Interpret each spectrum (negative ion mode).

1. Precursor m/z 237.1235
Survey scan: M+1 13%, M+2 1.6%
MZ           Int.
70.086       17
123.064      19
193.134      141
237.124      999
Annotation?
Best ion formula, uncertain: C12H17N2O3-. A better scan would help confirm this. RT = 21.9 min CE 35.
Annotated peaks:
  193.134 = C11H17N2O-
  237.124 = C12H17N2O3- (precursor)

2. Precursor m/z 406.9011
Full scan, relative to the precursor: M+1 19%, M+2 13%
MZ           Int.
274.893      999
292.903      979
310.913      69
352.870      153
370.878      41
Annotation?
Likely inorganic or metal-containing ion. RT = 21.9 min CE 35.

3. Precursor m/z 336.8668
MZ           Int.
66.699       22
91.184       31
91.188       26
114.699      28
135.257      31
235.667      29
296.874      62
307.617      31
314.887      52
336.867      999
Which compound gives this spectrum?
Likely inorganic or metal-containing ion. A better scan would help confirm this. RT = 22.0 min CE 35.

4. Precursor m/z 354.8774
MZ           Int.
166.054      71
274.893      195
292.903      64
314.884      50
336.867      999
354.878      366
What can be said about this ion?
Likely inorganic or metal-containing ion. RT = 22.0 min CE 35.

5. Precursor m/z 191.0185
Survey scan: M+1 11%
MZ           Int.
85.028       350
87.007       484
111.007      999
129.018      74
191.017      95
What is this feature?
The ion is C6H7O7-. A better scan would help confirm this. RT = 22.1 min CE 35.

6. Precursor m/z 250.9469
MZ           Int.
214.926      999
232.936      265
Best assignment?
Likely inorganic or metal-containing ion. RT = 22.1 min CE 35.

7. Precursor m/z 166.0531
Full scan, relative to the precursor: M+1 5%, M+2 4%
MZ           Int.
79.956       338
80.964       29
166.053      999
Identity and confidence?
Likely inorganic or metal-containing ion. A better scan would help confirm this. RT = 22.1 min CE 35.

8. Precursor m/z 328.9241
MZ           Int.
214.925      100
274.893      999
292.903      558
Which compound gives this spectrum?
Likely inorganic or metal-containing ion. RT = 22.1 min CE 35.

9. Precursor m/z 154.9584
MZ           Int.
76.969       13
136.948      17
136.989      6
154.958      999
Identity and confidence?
Likely inorganic or metal-containing ion. A better scan would help confirm this. RT = 22.2 min CE 35.

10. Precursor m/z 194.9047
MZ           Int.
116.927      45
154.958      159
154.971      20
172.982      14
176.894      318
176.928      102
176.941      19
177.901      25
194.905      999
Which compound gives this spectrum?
Likely inorganic or metal-containing ion. RT = 22.3 min CE 35.

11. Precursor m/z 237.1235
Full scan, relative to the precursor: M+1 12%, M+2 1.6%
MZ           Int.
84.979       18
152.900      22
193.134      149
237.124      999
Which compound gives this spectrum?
Best ion formula, uncertain: C12H17N2O3-. A better scan would help confirm this. RT = 22.3 min CE 35.
Annotated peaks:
  193.134 = C11H17N2O-
  237.124 = C12H17N2O3- (precursor)

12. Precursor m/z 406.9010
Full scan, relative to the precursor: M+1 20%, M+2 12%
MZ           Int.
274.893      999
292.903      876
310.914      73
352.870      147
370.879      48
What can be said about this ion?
Likely inorganic or metal-containing ion. RT = 22.4 min CE 35.

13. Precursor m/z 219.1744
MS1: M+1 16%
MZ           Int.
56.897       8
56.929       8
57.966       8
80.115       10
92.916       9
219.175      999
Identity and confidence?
Best ion formula, uncertain: C15H23O-. RT = 22.4 min CE 35.

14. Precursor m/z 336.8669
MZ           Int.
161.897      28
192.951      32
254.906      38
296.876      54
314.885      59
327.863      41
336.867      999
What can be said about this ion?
Likely inorganic or metal-containing ion. RT = 22.4 min CE 35.

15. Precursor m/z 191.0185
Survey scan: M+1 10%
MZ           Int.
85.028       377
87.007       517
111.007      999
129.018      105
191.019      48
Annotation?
The ion is C6H7O7-. A better scan would help confirm this. RT = 22.5 min CE 35.

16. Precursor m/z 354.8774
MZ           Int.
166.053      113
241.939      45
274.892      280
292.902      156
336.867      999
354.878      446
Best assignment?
Likely inorganic or metal-containing ion. RT = 22.5 min CE 35.

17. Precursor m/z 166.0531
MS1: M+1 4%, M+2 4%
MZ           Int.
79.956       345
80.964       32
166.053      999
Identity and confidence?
Likely inorganic or metal-containing ion. A better scan would help confirm this. RT = 22.5 min CE 35.

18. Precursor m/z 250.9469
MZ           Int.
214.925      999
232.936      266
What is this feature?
Likely inorganic or metal-containing ion. RT = 22.5 min CE 35.

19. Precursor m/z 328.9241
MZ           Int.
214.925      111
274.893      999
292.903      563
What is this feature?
Likely inorganic or metal-containing ion. RT = 22.6 min CE 35.

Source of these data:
Source: Mus musculus
Acquired on: Thermo Q Exactive Orbitrap
Material: placenta
Genotype: wild type
Method: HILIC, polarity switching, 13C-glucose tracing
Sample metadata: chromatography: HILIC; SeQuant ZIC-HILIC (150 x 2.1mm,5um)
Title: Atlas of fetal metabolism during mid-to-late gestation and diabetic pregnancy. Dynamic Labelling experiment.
